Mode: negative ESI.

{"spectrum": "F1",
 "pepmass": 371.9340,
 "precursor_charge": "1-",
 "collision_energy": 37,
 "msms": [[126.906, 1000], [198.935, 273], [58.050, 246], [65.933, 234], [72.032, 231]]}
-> Likely inorganic or metal-containing ion. (p = 0.65). Retention time: 2249 s.

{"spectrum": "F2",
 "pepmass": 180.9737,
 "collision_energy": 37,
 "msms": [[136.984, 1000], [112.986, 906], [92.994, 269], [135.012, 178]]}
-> Likely inorganic or metal-containing ion. (p = 0.80). Retention time: 2129 s.

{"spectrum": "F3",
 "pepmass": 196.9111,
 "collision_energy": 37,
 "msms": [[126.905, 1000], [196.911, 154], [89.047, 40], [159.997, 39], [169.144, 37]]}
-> Likely inorganic or metal-containing ion. (p = 0.65). Retention time: 2324 s.

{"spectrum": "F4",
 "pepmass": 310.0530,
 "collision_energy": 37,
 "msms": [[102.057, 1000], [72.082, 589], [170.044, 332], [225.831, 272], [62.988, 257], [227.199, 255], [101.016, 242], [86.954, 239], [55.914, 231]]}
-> Candidate ion formulas, none certain: C6H17NO11P-, score 0.08. Retention time: 2384 s.

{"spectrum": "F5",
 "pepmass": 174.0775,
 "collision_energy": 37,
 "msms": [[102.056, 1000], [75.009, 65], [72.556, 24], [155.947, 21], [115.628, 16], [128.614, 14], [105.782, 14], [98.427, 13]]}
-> Ion C7H12NO4-, likely [M-H]- of C7H13NO4; structure open. Class: Carboxylic acids and derivatives. (p = 0.93). Retention time: 2313 s.
Assigned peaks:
75.009 C2H3O3-
102.056 C4H8NO2-

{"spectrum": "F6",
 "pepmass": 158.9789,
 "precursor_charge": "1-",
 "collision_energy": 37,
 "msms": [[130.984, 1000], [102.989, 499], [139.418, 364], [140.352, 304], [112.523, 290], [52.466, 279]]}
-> Reads as magnesium adduct ion (MgC3H3O6-). (p = 0.86). Retention time: 2281 s.

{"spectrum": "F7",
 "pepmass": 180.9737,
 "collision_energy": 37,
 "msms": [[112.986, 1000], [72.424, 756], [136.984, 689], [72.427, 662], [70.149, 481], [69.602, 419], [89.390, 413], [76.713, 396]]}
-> Ion formula probably C3HF3NaO4-. This ion alone may not settle the call. Some main peaks are unassigned, so the spectrum may be mixed. Retention time: 2306 s.

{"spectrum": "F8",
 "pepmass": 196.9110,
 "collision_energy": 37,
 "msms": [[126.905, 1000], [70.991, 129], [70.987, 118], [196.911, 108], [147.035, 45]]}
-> Likely inorganic or metal-containing ion. (p = 0.65). Retention time: 2220 s.

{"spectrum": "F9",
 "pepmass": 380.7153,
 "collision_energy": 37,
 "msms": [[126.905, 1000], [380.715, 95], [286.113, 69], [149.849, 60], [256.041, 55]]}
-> Likely inorganic or metal-containing ion. (p = 0.65). Retention time: 2151 s.

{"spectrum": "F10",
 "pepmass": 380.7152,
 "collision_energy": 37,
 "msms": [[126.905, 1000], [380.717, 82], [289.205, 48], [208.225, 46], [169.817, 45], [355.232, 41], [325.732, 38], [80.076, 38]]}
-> Likely inorganic or metal-containing ion. (p = 0.65). Retention time: 2445 s.

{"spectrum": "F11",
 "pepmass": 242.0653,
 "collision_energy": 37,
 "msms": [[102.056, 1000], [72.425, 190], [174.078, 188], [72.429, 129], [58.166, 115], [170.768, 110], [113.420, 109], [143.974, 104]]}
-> Ion C8H13NNaO6-, likely [M-H+HCOONa]- of C7H13NO4; structure open. Class: Carboxylic acids and derivatives. This ion alone may not settle the call. (p = 0.91). Retention time: 2509 s.
Assigned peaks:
102.056 C4H8NO2-
174.078 C7H12NO4-

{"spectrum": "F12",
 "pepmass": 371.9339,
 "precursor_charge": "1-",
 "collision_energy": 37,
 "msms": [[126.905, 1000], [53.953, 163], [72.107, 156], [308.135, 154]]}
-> Likely inorganic or metal-containing ion. (p = 0.65). Retention time: 2418 s.

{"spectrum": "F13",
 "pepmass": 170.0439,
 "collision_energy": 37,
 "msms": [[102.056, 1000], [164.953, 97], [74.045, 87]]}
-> Ion formula probably C5H9NNaO4-. This ion alone may not settle the call. (p = 0.63). Retention time: 2138 s.
Assigned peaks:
102.056 C4H8NO2-

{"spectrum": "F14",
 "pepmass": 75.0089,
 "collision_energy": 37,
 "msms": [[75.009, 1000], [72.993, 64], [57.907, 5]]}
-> Ion formula probably C2H3O3-. Retention time: 2233 s.

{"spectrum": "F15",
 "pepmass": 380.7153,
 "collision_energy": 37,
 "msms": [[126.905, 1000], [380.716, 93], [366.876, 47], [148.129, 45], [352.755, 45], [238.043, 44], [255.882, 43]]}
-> Likely inorganic or metal-containing ion. (p = 0.65). Retention time: 2328 s.

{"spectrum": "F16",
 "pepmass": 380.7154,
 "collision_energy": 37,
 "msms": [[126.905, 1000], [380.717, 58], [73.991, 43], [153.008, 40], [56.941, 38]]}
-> Likely inorganic or metal-containing ion. (p = 0.65). Retention time: 2393 s.

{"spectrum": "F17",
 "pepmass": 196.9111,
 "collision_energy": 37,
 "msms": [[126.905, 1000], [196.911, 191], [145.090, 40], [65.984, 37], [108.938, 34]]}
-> Likely inorganic or metal-containing ion. (p = 0.65). Retention time: 2500 s.

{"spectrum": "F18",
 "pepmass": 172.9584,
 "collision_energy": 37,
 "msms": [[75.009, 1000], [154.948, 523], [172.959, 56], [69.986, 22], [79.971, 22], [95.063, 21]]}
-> Mass differences fit H2O to 154.948. The spectrum may be mixed. Retention time: 2292 s.

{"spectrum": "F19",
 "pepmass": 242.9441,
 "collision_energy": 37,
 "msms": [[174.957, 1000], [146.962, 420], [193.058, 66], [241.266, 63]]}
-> Likely inorganic or metal-containing ion. (p = 0.65). Retention time: 2347 s.

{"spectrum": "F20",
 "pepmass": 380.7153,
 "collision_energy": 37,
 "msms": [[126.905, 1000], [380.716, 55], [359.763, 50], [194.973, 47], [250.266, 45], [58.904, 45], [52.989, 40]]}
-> Likely inorganic or metal-containing ion. (p = 0.65). Retention time: 2228 s.

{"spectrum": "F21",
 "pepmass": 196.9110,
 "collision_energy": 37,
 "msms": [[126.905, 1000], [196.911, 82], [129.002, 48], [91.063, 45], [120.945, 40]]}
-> Likely inorganic or metal-containing ion. (p = 0.65). Retention time: 2193 s.

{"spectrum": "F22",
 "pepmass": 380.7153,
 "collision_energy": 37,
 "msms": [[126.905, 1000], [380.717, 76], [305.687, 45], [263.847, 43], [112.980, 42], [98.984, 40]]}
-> Likely inorganic or metal-containing ion. (p = 0.65). Retention time: 2202 s.

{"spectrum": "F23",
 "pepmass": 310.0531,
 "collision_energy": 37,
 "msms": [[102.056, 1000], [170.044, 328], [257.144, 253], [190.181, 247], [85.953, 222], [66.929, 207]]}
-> Candidate ion formulas, none certain: C8H12N3O10-, score 0.09. Retention time: 2156 s.

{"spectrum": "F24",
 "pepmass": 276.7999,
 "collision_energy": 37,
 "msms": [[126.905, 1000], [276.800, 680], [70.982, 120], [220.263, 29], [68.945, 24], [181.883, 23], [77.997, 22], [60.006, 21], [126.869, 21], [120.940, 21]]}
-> Likely inorganic or metal-containing ion. (p = 0.65). Retention time: 2202 s.

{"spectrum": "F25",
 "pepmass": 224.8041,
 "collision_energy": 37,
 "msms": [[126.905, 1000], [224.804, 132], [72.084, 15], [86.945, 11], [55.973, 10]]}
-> Likely inorganic or metal-containing ion. (p = 0.65) The spectrum may be mixed. Retention time: 2167 s.

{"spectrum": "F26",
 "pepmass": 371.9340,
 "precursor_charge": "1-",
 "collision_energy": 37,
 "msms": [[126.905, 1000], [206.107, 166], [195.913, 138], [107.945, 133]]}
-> Likely inorganic or metal-containing ion. (p = 0.65). Retention time: 2508 s.

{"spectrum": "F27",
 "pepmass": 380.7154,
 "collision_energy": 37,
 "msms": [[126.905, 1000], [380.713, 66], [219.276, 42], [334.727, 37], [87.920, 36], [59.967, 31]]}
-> Likely inorganic or metal-containing ion. (p = 0.65). Retention time: 2253 s.

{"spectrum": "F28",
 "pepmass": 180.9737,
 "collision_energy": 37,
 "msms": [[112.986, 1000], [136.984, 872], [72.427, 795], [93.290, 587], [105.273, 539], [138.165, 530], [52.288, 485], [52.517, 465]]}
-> Ion formula probably C3HF3NaO4-. This ion alone may not settle the call. Some main peaks are unassigned, so the spectrum may be mixed. Retention time: 2206 s.

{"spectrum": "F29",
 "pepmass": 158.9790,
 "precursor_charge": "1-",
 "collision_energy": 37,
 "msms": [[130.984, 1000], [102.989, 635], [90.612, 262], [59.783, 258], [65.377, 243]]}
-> Reads as magnesium adduct ion (MgC3H3O6-). (p = 0.86). Retention time: 2224 s.

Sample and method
Organism or sample type: Mus musculus
Instrument: Thermo Q Exactive Plus Orbitrap
Preparation in this study: Hepatocytes extracted on dry ice with 80:20 methanol:water, dried, reconstituted in acetonitrile:methanol:water; mixed mode HILICpak VT50 2D column, Q Exactive Plus, negative ESI, full MS 65-975 m/z.
Time: 60 min after glutamine
Genotype: wild type
Material: primary hepatocytes
Treatment: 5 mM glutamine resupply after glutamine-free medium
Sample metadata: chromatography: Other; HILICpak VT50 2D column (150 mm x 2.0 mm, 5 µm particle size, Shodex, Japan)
Study: GLS2KO vs WT mouse hepatocytes
